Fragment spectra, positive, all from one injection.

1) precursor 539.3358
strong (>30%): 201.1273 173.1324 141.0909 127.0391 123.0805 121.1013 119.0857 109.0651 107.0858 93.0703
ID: Ion formula probably C33H47O6+. Estimated probability 0.79. Observed at 755 s.
Peak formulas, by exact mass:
- 93.0703 C7H9+
- 107.0858 C8H11+
- 109.0651 C7H9O+
- 119.0857 C9H11+
- 121.1013 C9H13+
- 123.0805 C8H11O+
- 127.0391 C6H7O3+
- 141.0909 C8H13O2+
- 173.1324 C13H17+
- 201.1273 C14H17O+

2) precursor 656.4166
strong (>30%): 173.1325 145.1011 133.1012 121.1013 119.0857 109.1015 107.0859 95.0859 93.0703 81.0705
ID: Fragments with one fitting formula: 173.1325 C13H17+, 145.1011 C11H13+, 133.1012 C10H13+, 121.1013 C9H13+, 119.0857 C9H11+, 109.1015 C8H13+, 107.0859 C8H11+, 95.0859 C7H11+, 93.0703 C7H9+, 81.0705 C6H9+. Ranked ion formulas (unconfirmed): C38H58NO8+ (score 0.30, explains 100%). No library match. Observed at 732 s.

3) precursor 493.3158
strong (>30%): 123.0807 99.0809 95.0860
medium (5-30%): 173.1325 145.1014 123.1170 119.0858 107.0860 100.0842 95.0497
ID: Ion formula probably C28H45O7+. Estimated probability 0.82. Observed at 787 s.
Peak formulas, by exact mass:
- 95.0497 C6H7O+
- 95.0860 C7H11+
- 99.0809 C6H11O+
- 107.0860 C8H11+
- 119.0858 C9H11+
- 123.0807 C8H11O+
- 123.1170 C9H15+
- 145.1014 C11H13+
- 173.1325 C13H17+

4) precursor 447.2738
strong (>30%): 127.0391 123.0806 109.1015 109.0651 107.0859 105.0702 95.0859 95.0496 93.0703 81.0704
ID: Ion formula probably C26H39O6+. Estimated probability 0.86. Observed at 726 s.
Peak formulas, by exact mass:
- 81.0704 C6H9+
- 93.0703 C7H9+
- 95.0496 C6H7O+
- 95.0859 C7H11+
- 105.0702 C8H9+
- 107.0859 C8H11+
- 109.0651 C7H9O+
- 109.1015 C8H13+
- 123.0806 C8H11O+
- 127.0391 C6H7O3+

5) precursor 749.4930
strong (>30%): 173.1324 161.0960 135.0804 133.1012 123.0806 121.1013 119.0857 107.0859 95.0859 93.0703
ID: Fragments with one fitting formula: 173.1324 C13H17+, 161.0960 C11H13O+, 135.0804 C9H11O+, 133.1012 C10H13+, 123.0806 C8H11O+, 121.1013 C9H13+, 119.0857 C9H11+, 107.0859 C8H11+, 95.0859 C7H11+, 93.0703 C7H9+. Ranked ion formulas (unconfirmed): C53H65O3+ (score 0.25, explains 100%). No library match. Observed at 729 s.

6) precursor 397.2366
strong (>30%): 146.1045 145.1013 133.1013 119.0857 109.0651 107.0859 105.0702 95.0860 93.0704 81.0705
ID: Ion formula probably C25H33O4+. Estimated probability 0.80. Observed at 729 s.
Peak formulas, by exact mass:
- 81.0705 C6H9+
- 93.0704 C7H9+
- 95.0860 C7H11+
- 105.0702 C8H9+
- 107.0859 C8H11+
- 109.0651 C7H9O+
- 119.0857 C9H11+
- 133.1013 C10H13+
- 145.1013 C11H13+
Possible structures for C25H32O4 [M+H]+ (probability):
- CC(C=CC=C(C)CCCc1ccoc1)=CCCC(C)C=C1OC(=O)C(C)=C1O, p=0.13
- CC(=CC1C=C(C)C2CCC(C)C2C12OC(O)=C(C)C2=O)CCCc1ccoc1, p=0.09
- CC(=CC=CC1(C)CCCc2ccoc21)CCCC(C)C=C1OC(=O)C(C)=C1O, p=0.04
- other, p=0.74

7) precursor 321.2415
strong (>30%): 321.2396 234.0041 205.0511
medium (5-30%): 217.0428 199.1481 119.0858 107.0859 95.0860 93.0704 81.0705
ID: Fragments with one fitting formula: 119.0858 C9H11+, 107.0859 C8H11+, 95.0860 C7H11+, 93.0704 C7H9+, 81.0705 C6H9+. Formula: undetermined. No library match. Observed at 744 s.

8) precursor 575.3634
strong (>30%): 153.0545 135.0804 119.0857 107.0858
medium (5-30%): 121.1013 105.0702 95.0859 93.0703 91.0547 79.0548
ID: Fragments with one fitting formula: 153.0545 C8H9O3+, 135.0804 C9H11O+, 121.1013 C9H13+, 119.0857 C9H11+, 107.0858 C8H11+, 105.0702 C8H9+, 95.0859 C7H11+, 93.0703 C7H9+, 91.0547 C7H7+, 79.0548 C6H7+. Formula: undetermined. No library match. Observed at 743 s.

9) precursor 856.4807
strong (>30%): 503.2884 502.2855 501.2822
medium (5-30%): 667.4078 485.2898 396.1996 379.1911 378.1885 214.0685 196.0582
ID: Ion formula probably C45H71NNaO13+. Estimated probability 0.64. Observed at 737 s.
Peak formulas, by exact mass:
- 196.0582 C7H11NNaO4+
- 214.0685 C7H13NNaO5+
- 378.1885 C18H29NNaO6+
- 379.1911 C24H27O4+
- 396.1996 C18H31NNaO7+
- 485.2898 C29H41O6+
- 501.2822 C27H42NaO7+
- 502.2855 C21H44NO12+
- 503.2884 C28H41NO7+•
- 667.4078 C36H59O11+
Possible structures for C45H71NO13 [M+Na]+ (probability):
- CC=CC1OC(O)(C(C)C(O)C(C)C2OC(=O)C(OC)=CC(C)=CC(C)C(O)C(CC)C=C(C)CC(C)=CC=CC2O)CC(OC2CC(O)C(OC(N)=O)C(C)O2)C1C (in silico), p=0.07
- CC=CC1OC(O)(C(C)C(O)C(C)C2OC(=O)C(OC)=CC(C)=CC(C)C(O)C(C)C=C(C)CC(C)=CC=CC2OC)CC(OC2CC(O)C(OC(N)=O)C(C)O2)C1C (in silico), p=0.05
- other, p=0.88

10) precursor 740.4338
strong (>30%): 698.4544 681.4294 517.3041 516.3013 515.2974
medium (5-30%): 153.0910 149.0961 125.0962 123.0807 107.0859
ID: Ion formula probably C40H63NNaO10+. Estimated probability 0.65. Observed at 746 s.
Peak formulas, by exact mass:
- 107.0859 C8H11+
- 123.0807 C8H11O+
- 125.0962 C8H13O+
- 149.0961 C10H13O+
- 153.0910 C9H13O2+
- 515.2974 C28H44NaO7+
- 517.3041 C29H43NO7+•

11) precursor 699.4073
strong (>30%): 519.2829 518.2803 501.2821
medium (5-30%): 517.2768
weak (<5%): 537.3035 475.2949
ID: Ion C38H60NaO10+, likely [M+Na]+ of C38H60O10; structure open. Observed at 739 s.

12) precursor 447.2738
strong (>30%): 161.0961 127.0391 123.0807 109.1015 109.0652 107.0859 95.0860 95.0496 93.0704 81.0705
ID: Ion formula probably C26H39O6+. Estimated probability 0.86. Observed at 791 s.
Peak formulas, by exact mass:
- 81.0705 C6H9+
- 93.0704 C7H9+
- 95.0496 C6H7O+
- 95.0860 C7H11+
- 107.0859 C8H11+
- 109.0652 C7H9O+
- 109.1015 C8H13+
- 123.0807 C8H11O+
- 127.0391 C6H7O3+
- 161.0961 C11H13O+

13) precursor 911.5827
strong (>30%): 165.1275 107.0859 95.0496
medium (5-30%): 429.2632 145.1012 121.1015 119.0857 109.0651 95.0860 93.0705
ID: Fragments with one fitting formula: 165.1275 C11H17O+, 145.1012 C11H13+, 121.1015 C9H13+, 119.0857 C9H11+, 109.0651 C7H9O+, 107.0859 C8H11+, 95.0860 C7H11+, 95.0496 C6H7O+, 93.0705 C7H9+. Formula: undetermined. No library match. Observed at 760 s.

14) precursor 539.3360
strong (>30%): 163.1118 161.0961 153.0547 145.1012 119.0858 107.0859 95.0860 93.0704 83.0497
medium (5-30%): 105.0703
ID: Ion formula probably C33H47O6+. A better scan would help confirm this. Estimated probability 0.77. Observed at 780 s.
Peak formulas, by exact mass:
- 83.0497 C5H7O+
- 93.0704 C7H9+
- 95.0860 C7H11+
- 105.0703 C8H9+
- 107.0859 C8H11+
- 119.0858 C9H11+
- 145.1012 C11H13+
- 153.0547 C8H9O3+
- 161.0961 C11H13O+
- 163.1118 C11H15O+

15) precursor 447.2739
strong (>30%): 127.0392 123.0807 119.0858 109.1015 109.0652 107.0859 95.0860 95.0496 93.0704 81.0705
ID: Ion formula probably C26H39O6+. Estimated probability 0.86. Observed at 766 s.
Peak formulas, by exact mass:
- 81.0705 C6H9+
- 93.0704 C7H9+
- 95.0496 C6H7O+
- 95.0860 C7H11+
- 107.0859 C8H11+
- 109.0652 C7H9O+
- 109.1015 C8H13+
- 119.0858 C9H11+
- 123.0807 C8H11O+
- 127.0392 C6H7O3+

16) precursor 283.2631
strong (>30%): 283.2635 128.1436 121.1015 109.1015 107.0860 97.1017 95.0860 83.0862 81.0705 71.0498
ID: Ion C18H35O2+, likely [M+H]+ of C18H34O2; structure open. Class: Fatty Acyls. Estimated probability 0.83. Observed at 771 s.
Peak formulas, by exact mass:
- 71.0498 C4H7O+
- 81.0705 C6H9+
- 83.0862 C6H11+
- 95.0860 C7H11+
- 97.1017 C7H13+
- 107.0860 C8H11+
- 109.1015 C8H13+
- 121.1015 C9H13+
- 283.2635 precursor

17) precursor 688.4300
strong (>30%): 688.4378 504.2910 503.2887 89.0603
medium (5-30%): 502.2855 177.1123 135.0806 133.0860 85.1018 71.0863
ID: Fragments with one fitting formula: 135.0806 C9H11O+, 133.0860 C6H13O3+, 89.0603 C4H9O2+. Formula: undetermined. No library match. Observed at 793 s.

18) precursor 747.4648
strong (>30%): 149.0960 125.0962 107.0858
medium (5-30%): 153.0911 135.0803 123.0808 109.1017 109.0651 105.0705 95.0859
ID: Ion formula probably C42H67O11+. A better scan would help confirm this. Estimated probability 0.76. Observed at 782 s.
Peak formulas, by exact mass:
- 95.0859 C7H11+
- 105.0705 C8H9+
- 107.0858 C8H11+
- 109.0651 C7H9O+
- 109.1017 C8H13+
- 123.0808 C8H11O+
- 125.0962 C8H13O+
- 135.0803 C9H11O+
- 149.0960 C10H13O+
- 153.0911 C9H13O2+

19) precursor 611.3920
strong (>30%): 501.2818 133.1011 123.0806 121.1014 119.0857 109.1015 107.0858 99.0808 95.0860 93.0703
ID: Fragments with one fitting formula: 133.1011 C10H13+, 123.0806 C8H11O+, 121.1014 C9H13+, 119.0857 C9H11+, 109.1015 C8H13+, 107.0858 C8H11+, 99.0808 C6H11O+, 95.0860 C7H11+, 93.0703 C7H9+. Ranked ion formulas (unconfirmed): C30H60O10P+ (score 0.44, explains 100%); C35H56NaO7+ (score 0.12, explains 100%); C41H55O2S+ (score 0.10, explains 100%). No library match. Observed at 756 s.

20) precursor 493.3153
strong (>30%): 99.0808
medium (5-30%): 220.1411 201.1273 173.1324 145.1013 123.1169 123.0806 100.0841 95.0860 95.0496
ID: Ion formula probably C28H45O7+. Estimated probability 0.82. Observed at 758 s.
Peak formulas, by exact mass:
- 95.0496 C6H7O+
- 95.0860 C7H11+
- 99.0808 C6H11O+
- 123.0806 C8H11O+
- 123.1169 C9H15+
- 145.1013 C11H13+
- 173.1324 C13H17+
- 201.1273 C14H17O+

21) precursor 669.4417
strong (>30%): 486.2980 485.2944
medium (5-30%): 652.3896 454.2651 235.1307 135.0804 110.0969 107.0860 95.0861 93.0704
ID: Fragments with one fitting formula: 135.0804 C9H11O+, 110.0969 C7H12N+, 107.0860 C8H11+, 95.0861 C7H11+, 93.0704 C7H9+. Formula: undetermined. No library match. Observed at 776 s.

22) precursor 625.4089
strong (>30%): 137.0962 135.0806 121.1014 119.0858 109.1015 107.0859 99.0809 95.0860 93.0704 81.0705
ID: Ranked ion formulas (unconfirmed): C38H57O7+ (score 0.62, explains 100%). Top candidate: [M+H]+ of C38H56O7. If C38H57O7+: main product ions: 137.0962 C9H13O+, 135.0806 C9H11O+, 121.1014 C9H13+, 119.0858 C9H11+, 109.1015 C8H13+, 107.0859 C8H11+, 99.0809 C6H11O+, 95.0860 C7H11+, 93.0704 C7H9+, 81.0705 C6H9+. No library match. Observed at 776 s.

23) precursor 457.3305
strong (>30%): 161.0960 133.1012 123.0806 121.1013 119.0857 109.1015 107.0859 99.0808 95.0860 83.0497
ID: Ion C29H45O4+, likely [M+H]+ of C29H44O4; structure open. Estimated probability 0.78. Observed at 738 s.
Peak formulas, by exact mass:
- 83.0497 C5H7O+
- 95.0860 C7H11+
- 99.0808 C6H11O+
- 107.0859 C8H11+
- 109.1015 C8H13+
- 119.0857 C9H11+
- 121.1013 C9H13+
- 123.0806 C8H11O+
- 133.1012 C10H13+
- 161.0960 C11H13O+

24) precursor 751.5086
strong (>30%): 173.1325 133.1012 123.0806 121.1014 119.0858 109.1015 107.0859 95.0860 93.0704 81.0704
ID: Fragments with one fitting formula: 173.1325 C13H17+, 133.1012 C10H13+, 123.0806 C8H11O+, 121.1014 C9H13+, 119.0858 C9H11+, 109.1015 C8H13+, 107.0859 C8H11+, 95.0860 C7H11+, 93.0704 C7H9+, 81.0704 C6H9+. Ranked ion formulas (unconfirmed): C53H67O3+ (score 0.41, explains 100%). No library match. Observed at 735 s.

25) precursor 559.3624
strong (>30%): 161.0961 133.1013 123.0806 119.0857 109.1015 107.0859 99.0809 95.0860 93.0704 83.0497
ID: Ion formula probably C33H51O7+. Estimated probability 0.90. Observed at 741 s.
Peak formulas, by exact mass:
- 83.0497 C5H7O+
- 93.0704 C7H9+
- 95.0860 C7H11+
- 99.0809 C6H11O+
- 107.0859 C8H11+
- 109.1015 C8H13+
- 119.0857 C9H11+
- 123.0806 C8H11O+
- 133.1013 C10H13+
- 161.0961 C11H13O+

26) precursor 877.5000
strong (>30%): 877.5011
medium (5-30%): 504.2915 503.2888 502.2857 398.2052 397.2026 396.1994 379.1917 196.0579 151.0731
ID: Formula: undetermined. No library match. Observed at 733 s.

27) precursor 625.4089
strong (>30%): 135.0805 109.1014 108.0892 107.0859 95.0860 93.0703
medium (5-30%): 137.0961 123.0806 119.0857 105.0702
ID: Ranked ion formulas (unconfirmed): C38H57O7+ (score 0.58, explains 83%). Top candidate: [M+H]+ of C38H56O7. If C38H57O7+: main product ions: 137.0961 C9H13O+, 135.0805 C9H11O+, 123.0806 C8H11O+, 119.0857 C9H11+, 109.1014 C8H13+, 107.0859 C8H11+, 105.0702 C8H9+, 95.0860 C7H11+, 93.0703 C7H9+. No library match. Observed at 736 s.

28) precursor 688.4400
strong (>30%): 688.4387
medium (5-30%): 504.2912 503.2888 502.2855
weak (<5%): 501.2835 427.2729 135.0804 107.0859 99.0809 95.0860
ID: Fragments with one fitting formula: 135.0804 C9H11O+, 107.0859 C8H11+, 99.0809 C6H11O+, 95.0860 C7H11+. Formula: undetermined. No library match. Observed at 785 s.

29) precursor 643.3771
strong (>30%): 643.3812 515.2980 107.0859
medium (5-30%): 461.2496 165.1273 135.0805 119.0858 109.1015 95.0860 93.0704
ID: Fragments with one fitting formula: 165.1273 C11H17O+, 135.0805 C9H11O+, 119.0858 C9H11+, 109.1015 C8H13+, 107.0859 C8H11+, 95.0860 C7H11+, 93.0704 C7H9+. Formula: undetermined. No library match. Observed at 726 s.

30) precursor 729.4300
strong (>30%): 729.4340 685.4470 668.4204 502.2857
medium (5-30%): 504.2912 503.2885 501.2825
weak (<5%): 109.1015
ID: Ion formula probably C38H62N2NaO10+. Estimated probability 0.51. Observed at 731 s.
Peak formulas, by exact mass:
- 109.1015 C8H13+
- 503.2885 C28H41NO7+•
- 729.4340 precursor

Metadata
Sample origin: Streptomyces scabies
Mass spectrometer: Q Exactive
Medium: MYM
Genotype: wild type
Extract: methanol
Study: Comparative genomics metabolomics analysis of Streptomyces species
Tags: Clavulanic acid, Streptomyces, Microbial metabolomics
